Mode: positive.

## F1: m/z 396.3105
strong (>30%): 119.086 [C9H11+]
medium (5-30%): 59.061 67.055 [C5H7+] 71.050 [C4H7O+] 79.055 [C6H7+] 85.029 [C4H5O2+] 91.055 [C7H7+] 93.071 [C7H9+] 99.045 [C5H7O2+] 105.071 [C8H9+] 107.086 [C8H11+] 117.070 [C9H9+] 131.071 [C6H11O3+] 131.085 [C10H11+] 133.065 [C9H9O+] 135.081 [C9H11O+] 147.081 [C10H11O+] 396.311 [C23H42NO4+ precursor]
weak (<5%): 69.071 [C5H9+] 81.071 [C6H9+] 95.086 [C7H11+] 133.101 145.101 149.096 153.128 157.101 189.164 315.231 [C21H31O2+ loss of C2H11NO2]
Call: Ion formula probably C23H42NO4+. (p = 0.88). Eluted at 62 s.

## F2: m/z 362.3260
strong (>30%): 362.327 [C20H44NO4+ precursor]
medium (5-30%): 70.066 [C4H8N+] 88.076 [C4H10NO+] 102.092 [C5H12NO+] 256.263 [C16H34NO+ loss of C4H10O3] 300.290 [C18H38NO2+ loss of C2H6O2]
weak (<5%): 57.071 [C4H9+] 59.061 67.055 [C5H7+] 71.086 [C5H11+] 79.055 [C6H7+] 81.071 [C6H9+] 93.070 [C7H9+] 95.086 [C7H11+] 105.070 [C8H9+] 119.086 [C9H11+] 129.018 132.102 [C6H14NO2+] 146.118 [C7H16NO2+] 212.238 [C14H30N+ loss of C6H14O4] 257.266 301.293 327.253 344.318 [C20H42NO3+ loss of H2O]
Call: [M+H]+ of C20H43NO4; a weak lead is CCCCCCCCCCCCN(CCOCCO)CCOCCO or something close to it. Class: Organonitrogen compounds. (p = 0.54). Eluted at 62 s.
Possible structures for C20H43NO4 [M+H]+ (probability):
CCCCCCCCCCCCN(CCOCCO)CCOCCO 0.54
none of these 0.46

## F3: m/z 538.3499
strong (>30%): 86.097 [C5H12N+] 104.107 [C5H14NO+] 184.073 538.351 [C26H53NO8P+ precursor]
medium (5-30%): 59.061 60.082 [C3H10N+] 74.097 [C4H12N+] 125.000 [C2H6O4P+] 185.077 520.339 [C26H51NO7P+ loss of H2O]
weak (<5%): 105.111 451.165
Call: Likely the lipid LPC 18:1;O (C26H52NO8P, [M+H]+). (p = 0.89). Eluted at 63 s.

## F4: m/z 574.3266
strong (>30%): 104.108 [C5H14NO+] 184.074 574.327 [C26H54ClNO8P+ precursor]
medium (5-30%): 59.061 60.082 [C3H10N+] 86.097 [C5H12N+] 125.000
weak (<5%): 185.077
Call: Ion formula probably C26H54ClNO8P+. A better scan would help confirm this. (p = 0.86). Eluted at 63 s.
Possible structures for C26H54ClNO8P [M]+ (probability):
CCCCCCCCC(O)C(Cl)CCCCCCCC(=O)OC(CO)CO[P+]([O-])(O)OCC[N+](C)(C)C 0.12
none of these 0.88

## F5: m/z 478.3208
strong (>30%): 478.322 [C33H40N3+ precursor]
medium (5-30%): 59.061 [C2H7N2+] 88.113 [C5H14N+] 104.108 119.086 [C9H11+] 434.259 [C30H32N3+ loss of C3H8]
weak (<5%): 60.082 [C3H10N+] 74.097 [C4H12N+] 85.029 86.097 [C5H12N+] 95.086 [C7H11+] 99.045 102.128 [C6H16N+] 105.111 120.089 127.016 135.081 146.982 272.231 285.138 [C20H17N2+ loss of C13H23N] 329.201 [C23H25N2+ loss of C10H15N] 418.205 419.206 433.179 435.262 448.273 [C31H34N3+ loss of C2H6] 449.282 450.287
Call: Ion C33H40N3+, likely [M+H]+ of C33H39N3; structure open. Class: Benzene and substituted derivatives. (p = 0.78). Eluted at 64 s.
Possible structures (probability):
CCN=C1C=CC(=C(c2ccc(N(CC)CC)cc2)c2ccc(N(CC)CC)cc2)c2ccccc21 as [M+H]+ 0.49
cascade blue, CCNc1cc(C(=C2C=CC(=[N+](CC)CC)C=C2)c2ccc(N(CC)CC)cc2)cc2ccccc12 as [M]+ 0.11
none of these 0.40

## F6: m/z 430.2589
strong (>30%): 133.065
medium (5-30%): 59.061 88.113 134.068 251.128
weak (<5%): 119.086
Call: Low-mass fragments fit 88.113 C5H14N+, 59.061 C2H7N2+. Eluted at 64 s.

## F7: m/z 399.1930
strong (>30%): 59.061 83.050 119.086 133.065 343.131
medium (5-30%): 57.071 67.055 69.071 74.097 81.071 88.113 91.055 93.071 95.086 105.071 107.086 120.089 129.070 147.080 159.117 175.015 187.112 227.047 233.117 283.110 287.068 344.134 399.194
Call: Precursor loses C4H8 to 343.131. Low-mass fragments fit 129.070 C10H9+, 119.086 C9H11+, 107.086 C8H11+, 105.071 C8H9+, 95.086 C7H11+, 93.071 C7H9+, 91.055 C7H7+, 88.113 C5H14N+, 81.071 C6H9+, 74.097 C4H12N+, 69.071 C5H9+, 67.055 C5H7+, 59.061 C2H7N2+, 57.071 C4H9+. Candidate ion formulas, none certain: C22H27N2O5+ (96% of fragment height). Eluted at 64 s.

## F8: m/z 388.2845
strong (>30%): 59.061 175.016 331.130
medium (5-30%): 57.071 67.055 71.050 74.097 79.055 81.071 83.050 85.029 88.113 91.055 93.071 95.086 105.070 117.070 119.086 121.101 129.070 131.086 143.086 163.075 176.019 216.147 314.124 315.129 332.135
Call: Ion formula probably C24H38NO3+. The call may need more than this one scan. Some main peaks are unassigned, so the spectrum may be mixed. Eluted at 64 s.

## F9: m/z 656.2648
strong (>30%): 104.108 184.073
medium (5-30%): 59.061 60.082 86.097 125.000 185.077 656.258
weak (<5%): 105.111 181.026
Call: Low-mass fragments fit 104.108 C5H14NO+, 86.097 C5H12N+, 60.082 C3H10N+, 59.061 C2H7N2+. Eluted at 65 s.

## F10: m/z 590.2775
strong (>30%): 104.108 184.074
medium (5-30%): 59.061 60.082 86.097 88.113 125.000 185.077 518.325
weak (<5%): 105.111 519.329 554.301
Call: Candidate ion formulas, none certain: C32H45KN3O3S+ (88% of fragment height). If right, neutral C32H45N3O3S, [M+K]+. If C32H45KN3O3S+: main product ions: 125.000 C4H6KO2+, 104.108 C5H14NO+, 88.113 C5H14N+, 86.097 C5H12N+, 60.082 C3H10N+, 59.061 C2H7N2+. Eluted at 66 s.

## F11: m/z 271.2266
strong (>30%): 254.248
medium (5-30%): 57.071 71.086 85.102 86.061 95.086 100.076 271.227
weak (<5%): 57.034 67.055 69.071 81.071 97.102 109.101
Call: The ion is C16H31O3+. Some main peaks are unassigned, so the spectrum may be mixed. Eluted at 66 s.

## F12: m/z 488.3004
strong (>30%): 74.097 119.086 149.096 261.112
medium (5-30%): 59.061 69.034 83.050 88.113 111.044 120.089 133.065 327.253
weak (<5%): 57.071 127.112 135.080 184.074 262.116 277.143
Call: Low-mass fragments fit 119.086 C9H11+, 88.113 C5H14N+, 74.097 C4H12N+, 59.061 C2H7N2+. Eluted at 66 s.

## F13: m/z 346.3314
strong (>30%): 284.295 [C18H38NO+ loss of C2H6O2] 346.332 [C20H44NO3+ precursor]
medium (5-30%): 59.061 67.055 [C5H7+] 69.071 [C5H9+] 70.066 71.086 [C5H11+] 81.071 [C6H9+] 88.076 95.086 [C7H11+] 99.081 [C6H11O+] 102.092 109.102 [C8H13+] 112.100 279.232 285.298 302.020 311.259
weak (<5%): 57.071 [C4H9+] 83.086 [C6H11+] 93.070 [C7H9+] 97.102 [C7H13+] 107.086 [C8H11+] 121.101 [C9H13+] 123.117 [C9H15+] 137.132 [C10H17+] 147.117 [C11H15+ loss of C9H29NO3] 328.321 [C20H42NO2+ loss of H2O]
Call: Ion formula probably C20H44NO3+. (p = 0.53). Eluted at 68 s.

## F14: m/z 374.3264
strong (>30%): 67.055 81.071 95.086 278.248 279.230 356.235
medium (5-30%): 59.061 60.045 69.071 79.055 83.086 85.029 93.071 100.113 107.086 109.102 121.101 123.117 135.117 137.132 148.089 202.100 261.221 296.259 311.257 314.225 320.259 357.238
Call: Low-mass fragments fit 135.117 C10H15+, 121.101 C9H13+, 109.102 C8H13+, 107.086 C8H11+, 100.113 C6H14N+, 95.086 C7H11+, 93.071 C7H9+, 85.029 C4H5O2+, 83.086 C6H11+, 81.071 C6H9+, 79.055 C6H7+, 69.071 C5H9+, 67.055 C5H7+, 60.045 C2H6NO+, 59.061 C2H7N2+. Eluted at 68 s.

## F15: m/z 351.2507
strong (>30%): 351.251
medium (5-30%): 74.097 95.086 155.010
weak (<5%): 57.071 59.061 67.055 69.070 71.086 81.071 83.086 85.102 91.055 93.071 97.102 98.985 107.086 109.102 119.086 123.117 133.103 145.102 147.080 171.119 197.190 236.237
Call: Ion formula probably C19H36NaO4+. Eluted at 69 s.

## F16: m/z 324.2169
strong (>30%): 149.023 [C8H5O3+ loss of C10H25NO]
medium (5-30%): 57.071 [C4H9+] 150.027 205.086
weak (<5%): 221.153 [C14H21O2+ loss of C4H9NO2] 279.159
Call: [M+NH4]+ of C18H26O4; a weak lead is 2-O-(3-methylbutyl) 1-O-pentyl benzene-1,2-dicarboxylate, CCCCCOC(=O)c1ccccc1C(=O)OCCC(C)C or something close to it. Class: Benzene and substituted derivatives. (p = 0.50). Eluted at 69 s.

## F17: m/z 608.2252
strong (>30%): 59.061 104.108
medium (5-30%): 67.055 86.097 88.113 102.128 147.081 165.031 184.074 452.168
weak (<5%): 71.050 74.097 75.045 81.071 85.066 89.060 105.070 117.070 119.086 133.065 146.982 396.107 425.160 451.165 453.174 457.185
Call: Low-mass fragments fit 104.108 C5H14NO+, 102.128 C6H16N+, 88.113 C5H14N+, 86.097 C5H12N+, 67.055 C5H7+, 59.061 C2H7N2+. Eluted at 69 s.

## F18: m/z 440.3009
strong (>30%): 59.061 213.148 [C12H21O3+] 231.159 [C12H23O4+]
medium (5-30%): 57.071 [C4H9+] 67.055 [C5H7+] 69.034 [C4H5O+] 69.071 [C5H9+] 71.086 [C5H11+] 74.097 83.050 [C5H7O+] 85.029 [C4H5O2+] 85.065 [C5H9O+] 88.113 89.060 93.070 [C7H9+] 95.086 [C7H11+] 111.081 [C7H11O+] 119.086 [C9H11+] 127.076 [C7H11O2+] 129.091 [C7H13O2+] 133.086 147.081 [C10H11O+] 153.091 [C9H13O2+] 153.128 [C10H17O+] 171.102 [C9H15O3+] 283.175 377.232 [C22H33O5+ loss of C2H9NO] 405.261
Call: Ion formula probably C24H42NO6+. The call may need more than this one scan. (p = 0.64). Eluted at 69 s.

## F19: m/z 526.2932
strong (>30%): 59.061 385.274
medium (5-30%): 62.061 [C2H8NO+] 67.055 [C5H7+] 69.071 [C5H9+] 74.097 [C4H12N+] 79.055 [C6H7+] 81.071 [C6H9+] 86.097 [C5H12N+] 88.113 [C5H14N+] 91.055 [C7H7+] 93.070 [C7H9+] 95.086 [C7H11+] 104.108 [C5H14NO+] 105.070 [C8H9+] 107.086 [C8H11+] 117.070 [C9H9+] 119.086 [C9H11+] 121.101 [C9H13+] 131.086 [C10H11+] 133.101 [C10H13+] 145.101 [C11H13+] 147.081 [C10H11O+] 184.074 198.089 [C6H17NO4P+] 386.277 468.307 508.282 [C27H43NO6P+ loss of H2O]
Call: The ion is C27H45NO7P+. Class: Glycerophospholipids. (p = 1.00). Eluted at 70 s.

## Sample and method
Organism or sample type: Homo sapiens
Material: plasma
Extract: chloroform/methanol (2:1)
Title: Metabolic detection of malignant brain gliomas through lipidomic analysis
